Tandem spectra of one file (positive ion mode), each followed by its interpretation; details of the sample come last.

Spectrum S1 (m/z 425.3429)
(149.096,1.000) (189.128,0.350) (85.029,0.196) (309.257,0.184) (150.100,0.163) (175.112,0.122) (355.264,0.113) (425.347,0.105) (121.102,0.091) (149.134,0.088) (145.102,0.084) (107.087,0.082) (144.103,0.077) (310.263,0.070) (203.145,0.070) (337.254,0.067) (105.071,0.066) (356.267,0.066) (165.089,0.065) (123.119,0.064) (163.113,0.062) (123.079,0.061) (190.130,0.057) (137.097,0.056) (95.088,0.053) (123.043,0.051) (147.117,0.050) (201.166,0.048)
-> Ion C29H45O2+, likely [M+H]+ of C29H44O2; structure open. This scan alone may not settle the call. tR 6.6 min.
Possible structures for C29H44O2 [M+H]+ (probability): alpha-Tocotrienol, CC(C)=CCCC(C)=CCCC(C)=CCCC1(C)CCc2c(C)c(O)c(C)c(C)c2O1 (34%); CC(=CCCC(C)=CCCC(C)=CCCC1(C)CCc2c(C)cc(C)c(C)c2O1)CO (in silico) (8%); not listed (58%)

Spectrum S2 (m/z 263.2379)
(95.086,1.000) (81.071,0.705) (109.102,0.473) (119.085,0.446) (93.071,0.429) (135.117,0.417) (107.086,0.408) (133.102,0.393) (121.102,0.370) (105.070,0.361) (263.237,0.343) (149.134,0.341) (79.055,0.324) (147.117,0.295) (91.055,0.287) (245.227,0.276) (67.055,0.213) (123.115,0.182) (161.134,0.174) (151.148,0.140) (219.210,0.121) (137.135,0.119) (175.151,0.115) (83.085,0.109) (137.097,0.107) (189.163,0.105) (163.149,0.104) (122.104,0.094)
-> Composition C18H31O+; not identified further. Likely class: Fatty Acyls. tR 6.7 min.

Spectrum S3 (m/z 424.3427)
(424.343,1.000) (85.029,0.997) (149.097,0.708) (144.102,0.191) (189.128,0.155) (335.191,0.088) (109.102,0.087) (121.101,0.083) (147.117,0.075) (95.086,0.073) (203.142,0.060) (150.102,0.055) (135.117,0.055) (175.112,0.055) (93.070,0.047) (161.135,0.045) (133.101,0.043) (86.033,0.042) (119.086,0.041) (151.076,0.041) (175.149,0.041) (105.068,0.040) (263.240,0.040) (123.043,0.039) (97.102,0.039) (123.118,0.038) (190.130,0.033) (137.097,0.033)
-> Composition C25H46NO4+; not identified further. This scan alone may not settle the call. tR 6.6 min.

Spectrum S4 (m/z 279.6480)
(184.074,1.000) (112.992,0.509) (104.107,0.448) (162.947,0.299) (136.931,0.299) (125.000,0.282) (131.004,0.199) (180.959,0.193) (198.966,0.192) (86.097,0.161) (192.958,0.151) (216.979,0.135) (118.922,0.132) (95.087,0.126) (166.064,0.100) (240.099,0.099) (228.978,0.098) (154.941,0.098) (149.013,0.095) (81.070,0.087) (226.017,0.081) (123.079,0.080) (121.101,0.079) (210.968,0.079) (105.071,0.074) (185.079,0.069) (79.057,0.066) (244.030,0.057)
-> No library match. No confident formula. tR 6.4 min.

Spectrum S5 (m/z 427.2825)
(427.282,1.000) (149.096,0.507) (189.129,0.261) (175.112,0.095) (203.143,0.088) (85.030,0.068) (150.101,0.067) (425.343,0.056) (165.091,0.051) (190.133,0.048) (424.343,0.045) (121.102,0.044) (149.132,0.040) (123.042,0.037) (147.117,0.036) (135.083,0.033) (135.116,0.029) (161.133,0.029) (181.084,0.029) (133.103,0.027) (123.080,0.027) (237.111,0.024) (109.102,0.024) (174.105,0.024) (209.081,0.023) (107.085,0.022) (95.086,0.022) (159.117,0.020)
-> Tentatively methyl (3alpha)-3-hydroxy-12-oxocholan-24-oate, COC(=O)CCC(C)C1CCC2C3CCC4CC(O)CCC4(C)C3CC(=O)C12C or a related isomer (C25H40O4, [M+Na]+). This ion alone may not settle the call. tR 6.7 min.

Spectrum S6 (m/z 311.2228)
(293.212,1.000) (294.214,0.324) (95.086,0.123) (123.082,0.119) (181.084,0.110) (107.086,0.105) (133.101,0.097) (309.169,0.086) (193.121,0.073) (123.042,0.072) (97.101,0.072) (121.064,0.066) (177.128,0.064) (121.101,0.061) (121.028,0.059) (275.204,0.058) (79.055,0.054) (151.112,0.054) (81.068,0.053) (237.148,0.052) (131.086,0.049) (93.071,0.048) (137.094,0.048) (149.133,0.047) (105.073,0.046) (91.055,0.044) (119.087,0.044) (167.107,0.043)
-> Fragments: 293.212 C18H29O3+, 133.101 C10H13+, 107.086 C8H11+, 95.086 C7H11+. Ion C18H31O4+, likely [M+H]+ of C18H30O4; structure open. tR 6.4 min.

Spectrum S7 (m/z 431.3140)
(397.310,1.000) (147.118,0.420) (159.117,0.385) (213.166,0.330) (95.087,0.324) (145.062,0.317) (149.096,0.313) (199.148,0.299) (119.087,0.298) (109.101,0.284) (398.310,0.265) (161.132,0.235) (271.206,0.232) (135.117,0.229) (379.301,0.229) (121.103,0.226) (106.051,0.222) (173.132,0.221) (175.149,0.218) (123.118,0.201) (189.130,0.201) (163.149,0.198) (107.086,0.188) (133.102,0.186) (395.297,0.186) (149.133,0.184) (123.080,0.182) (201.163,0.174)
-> Ion C22H43N2O6+, likely [M+H]+ of C22H42N2O6; structure open. This scan alone may not settle the call. tR 6.6 min.
Possible structures for C22H42N2O6 [M+H]+ (probability): N-3-hydroxy-13-methyl-hexadecanoyl glycyl-serine, CC(C)CCCCCCCCCCCC(O)CC(=O)NCC(=O)NC(CO)C(=O)O (27%); CCCC(C)CCCCCCCCCC(O)CC(=O)NCC(=O)NC(CO)C(=O)O (4%); not listed (69%)

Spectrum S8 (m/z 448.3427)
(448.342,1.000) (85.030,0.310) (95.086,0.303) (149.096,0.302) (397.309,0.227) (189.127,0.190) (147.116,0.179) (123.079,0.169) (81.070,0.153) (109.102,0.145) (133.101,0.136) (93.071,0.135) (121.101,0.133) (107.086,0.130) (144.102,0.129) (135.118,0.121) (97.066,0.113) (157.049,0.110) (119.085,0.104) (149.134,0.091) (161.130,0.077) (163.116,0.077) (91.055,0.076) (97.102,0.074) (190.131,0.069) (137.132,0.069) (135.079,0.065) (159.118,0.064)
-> Peaks explained: 189.127 C13H17O+, 149.096 C10H13O+, 95.086 C7H11+, 81.070 C6H9+. Composition C27H46NO4+; not identified further. tR 6.6 min.

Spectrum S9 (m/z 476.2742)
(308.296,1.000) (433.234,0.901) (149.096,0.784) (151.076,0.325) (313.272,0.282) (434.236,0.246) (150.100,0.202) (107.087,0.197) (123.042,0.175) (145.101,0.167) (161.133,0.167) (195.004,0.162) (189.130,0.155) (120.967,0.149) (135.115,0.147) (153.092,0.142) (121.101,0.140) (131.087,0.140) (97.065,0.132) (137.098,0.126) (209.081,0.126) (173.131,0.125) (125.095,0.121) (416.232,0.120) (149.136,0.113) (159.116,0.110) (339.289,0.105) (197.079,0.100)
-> A weak lead: LPE 16:0, C21H44NO7P, [M+Na]+. This scan alone may not settle the call. tR 6.5 min.

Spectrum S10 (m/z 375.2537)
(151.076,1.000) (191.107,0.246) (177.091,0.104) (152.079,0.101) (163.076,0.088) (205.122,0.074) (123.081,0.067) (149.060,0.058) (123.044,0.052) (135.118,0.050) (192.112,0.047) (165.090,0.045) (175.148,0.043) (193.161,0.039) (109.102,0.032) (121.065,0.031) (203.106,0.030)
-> Fragments: 205.122 C13H17O2+, 191.107 C12H15O2+, 177.091 C11H13O2+, 163.076 C10H11O2+, 151.076 C9H11O2+, 123.081 C8H11O+. Tentatively CC(=CCCC1(C)CCc2cc(O)c(C)c(C)c2O1)CCCC(C)C(=O)O (C23H34O4, [M+H]+). tR 6.8 min.
Possible structures for C23H34O4 [M+H]+ (probability): CC(=CCCC1(C)CCc2cc(O)c(C)c(C)c2O1)CCCC(C)C(=O)O (58%); not listed (42%)

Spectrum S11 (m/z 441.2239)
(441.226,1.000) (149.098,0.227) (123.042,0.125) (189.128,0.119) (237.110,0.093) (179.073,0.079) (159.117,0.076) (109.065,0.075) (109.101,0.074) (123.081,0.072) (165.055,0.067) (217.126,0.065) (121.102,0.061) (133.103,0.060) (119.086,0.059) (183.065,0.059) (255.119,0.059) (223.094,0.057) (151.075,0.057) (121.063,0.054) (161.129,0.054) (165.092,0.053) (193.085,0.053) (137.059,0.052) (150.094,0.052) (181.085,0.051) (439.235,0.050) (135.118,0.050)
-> Best ion formula, uncertain: C24H34NaO6+. This scan alone may not settle the call. tR 6.9 min.

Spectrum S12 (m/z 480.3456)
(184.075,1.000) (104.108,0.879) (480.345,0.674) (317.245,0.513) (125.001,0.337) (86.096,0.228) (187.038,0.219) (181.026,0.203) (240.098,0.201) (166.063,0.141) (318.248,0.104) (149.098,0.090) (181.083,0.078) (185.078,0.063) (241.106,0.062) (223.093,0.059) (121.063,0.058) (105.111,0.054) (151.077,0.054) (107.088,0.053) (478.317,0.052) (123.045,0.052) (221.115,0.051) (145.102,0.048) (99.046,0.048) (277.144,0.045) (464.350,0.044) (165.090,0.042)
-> Main product ions: 184.075 C5H15NO4P+, 125.001 C2H6O4P+, 104.108 C5H14NO+, 86.096 C5H12N+. Ion C24H51NO6P+, likely [M+H]+ of C24H50NO6P; structure open. tR 6.8 min.

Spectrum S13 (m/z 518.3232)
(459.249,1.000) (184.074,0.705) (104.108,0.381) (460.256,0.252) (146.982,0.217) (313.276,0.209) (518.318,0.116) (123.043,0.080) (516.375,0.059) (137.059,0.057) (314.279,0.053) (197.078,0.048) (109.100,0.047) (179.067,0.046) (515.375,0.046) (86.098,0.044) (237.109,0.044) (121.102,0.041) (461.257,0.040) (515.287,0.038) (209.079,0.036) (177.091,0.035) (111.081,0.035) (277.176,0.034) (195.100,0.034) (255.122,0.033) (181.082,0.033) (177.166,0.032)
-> Probably LPC 16:0, C24H50NO7P, as [M+Na]+. tR 6.7 min.

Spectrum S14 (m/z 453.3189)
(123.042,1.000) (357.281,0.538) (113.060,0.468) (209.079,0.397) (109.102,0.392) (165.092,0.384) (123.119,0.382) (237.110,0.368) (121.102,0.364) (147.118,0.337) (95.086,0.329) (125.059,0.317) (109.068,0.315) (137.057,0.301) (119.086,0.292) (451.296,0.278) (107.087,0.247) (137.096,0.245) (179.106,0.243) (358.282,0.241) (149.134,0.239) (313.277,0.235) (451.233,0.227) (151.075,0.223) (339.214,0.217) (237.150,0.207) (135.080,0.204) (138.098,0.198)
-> Best ion formula, uncertain: C24H46NaO6+. This scan alone may not settle the call. tR 6.9 min.
Possible structures for C24H46O6 [M+Na]+ (probability): Sorbitan stearate, CCCCCCCCCCCCCCCCCC(=O)OCC(O)C1OCC(O)C1O (20%); not listed (80%)

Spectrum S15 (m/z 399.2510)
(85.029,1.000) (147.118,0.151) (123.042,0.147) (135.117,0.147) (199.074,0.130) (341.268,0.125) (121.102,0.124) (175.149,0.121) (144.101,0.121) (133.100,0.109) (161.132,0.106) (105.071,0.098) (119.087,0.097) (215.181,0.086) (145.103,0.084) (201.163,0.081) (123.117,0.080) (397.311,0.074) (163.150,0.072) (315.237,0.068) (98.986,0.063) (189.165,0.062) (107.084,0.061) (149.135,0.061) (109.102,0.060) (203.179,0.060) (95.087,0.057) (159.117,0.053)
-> Tentatively Tri(butoxyethyl)phosphate, CCCCOCCOP(=O)(OCCOCCCC)OCCOCCCC (C18H39O7P, [M+H]+). This ion alone may not settle the call. tR 6.8 min.

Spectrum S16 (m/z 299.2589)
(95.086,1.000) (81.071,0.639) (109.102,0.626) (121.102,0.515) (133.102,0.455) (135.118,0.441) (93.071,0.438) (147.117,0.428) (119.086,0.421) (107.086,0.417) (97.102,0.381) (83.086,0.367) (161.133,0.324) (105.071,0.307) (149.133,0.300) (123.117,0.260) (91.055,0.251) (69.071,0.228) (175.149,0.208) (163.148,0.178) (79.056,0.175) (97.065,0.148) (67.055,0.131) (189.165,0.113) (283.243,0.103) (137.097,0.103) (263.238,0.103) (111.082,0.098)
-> Fragments: 121.102 C9H13+, 109.102 C8H13+, 95.086 C7H11+, 81.071 C6H9+. A weak lead: FA 18:1;O, C18H34O3, [M+H]+. tR 6.7 min.

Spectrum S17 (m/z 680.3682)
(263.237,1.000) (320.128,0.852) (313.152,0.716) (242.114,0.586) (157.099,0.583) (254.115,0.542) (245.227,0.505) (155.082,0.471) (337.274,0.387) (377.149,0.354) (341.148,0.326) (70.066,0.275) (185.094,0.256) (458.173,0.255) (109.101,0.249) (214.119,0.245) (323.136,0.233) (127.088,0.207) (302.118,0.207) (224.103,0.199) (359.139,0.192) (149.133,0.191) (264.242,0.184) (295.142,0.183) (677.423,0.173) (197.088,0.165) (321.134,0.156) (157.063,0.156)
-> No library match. No confident formula. By mass alone: 149.133 C11H17+, 109.101 C8H13+, 70.066 C4H8N+. tR 6.3 min.

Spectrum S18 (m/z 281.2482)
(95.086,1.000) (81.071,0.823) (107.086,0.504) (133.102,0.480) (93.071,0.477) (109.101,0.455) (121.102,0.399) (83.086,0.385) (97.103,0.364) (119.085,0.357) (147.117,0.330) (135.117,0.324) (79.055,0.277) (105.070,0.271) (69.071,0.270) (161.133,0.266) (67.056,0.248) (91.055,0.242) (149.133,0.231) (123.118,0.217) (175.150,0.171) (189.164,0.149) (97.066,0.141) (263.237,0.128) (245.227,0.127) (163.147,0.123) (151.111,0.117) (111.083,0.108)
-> Fragments: 107.086 C8H11+, 95.086 C7H11+, 81.071 C6H9+. A weak lead: FA 18:1;O, C18H34O3, [M+H-H2O]+. tR 6.7 min.

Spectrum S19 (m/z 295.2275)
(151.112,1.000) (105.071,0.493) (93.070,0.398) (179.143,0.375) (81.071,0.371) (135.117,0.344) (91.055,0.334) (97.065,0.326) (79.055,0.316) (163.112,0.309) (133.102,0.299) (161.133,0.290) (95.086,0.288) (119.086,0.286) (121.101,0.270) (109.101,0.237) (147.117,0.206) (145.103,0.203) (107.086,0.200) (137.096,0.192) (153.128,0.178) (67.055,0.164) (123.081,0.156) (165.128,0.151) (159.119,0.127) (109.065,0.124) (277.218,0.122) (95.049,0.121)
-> Peaks explained: 151.112 C10H15O+, 105.071 C8H9+, 93.070 C7H9+. Ion C18H31O3+, likely [M+H]+ of C18H30O3; structure open. tR 6.8 min.

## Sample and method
Sample origin: Mus musculus
MS platform: maXis
Preparation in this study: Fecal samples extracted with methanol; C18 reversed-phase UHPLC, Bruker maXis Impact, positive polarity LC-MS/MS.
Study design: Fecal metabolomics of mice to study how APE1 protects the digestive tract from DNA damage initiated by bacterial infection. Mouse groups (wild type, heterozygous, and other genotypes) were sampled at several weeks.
Extract: methanol
Material: feces
Method: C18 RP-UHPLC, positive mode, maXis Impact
Study: SEED Mouse Fecal
Keywords: mouse, fecal, SEED
